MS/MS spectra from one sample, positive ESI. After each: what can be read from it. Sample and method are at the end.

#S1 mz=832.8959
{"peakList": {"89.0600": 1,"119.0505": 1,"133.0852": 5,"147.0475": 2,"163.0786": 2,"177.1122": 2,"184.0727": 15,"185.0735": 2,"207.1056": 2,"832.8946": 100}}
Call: Low-mass fragments fit 89.0600 C4H9O2+. tR 561 s.

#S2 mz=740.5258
{"peakList": {"133.0987": 9,"184.0734": [60, "C5H15NO4P+"],"203.1763": 17,"239.2367": [9, "C16H31O+"],"313.2730": [79, "C19H37O3+"],"314.2773": 10,"330.2772": [10, "C22H36NO+"],"599.5060": 100,"600.5063": [42, "C35H71NO4P+"],"601.5112": 15}}
Call: The ion is C41H75NO8P+. Likely class: Glycerophospholipids. tR 554 s.

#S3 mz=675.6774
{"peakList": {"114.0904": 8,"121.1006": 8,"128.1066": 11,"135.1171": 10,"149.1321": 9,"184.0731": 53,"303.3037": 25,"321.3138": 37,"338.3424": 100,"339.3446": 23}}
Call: The ion at 338.3424 would be the monomer if this is a proton-bound dimer. Low-mass fragments fit 149.1321 C11H17+, 135.1171 C10H15+, 121.1006 C9H13+. tR 548 s.

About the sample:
Organism: Homo sapiens
Instrument: maXis
Study design: Plasma from patients with Staphylococcus aureus infection was profiled by untargeted LC-MS/MS to find infection biomarkers.
Material: plasma
Study: S aureus infection biomarkers
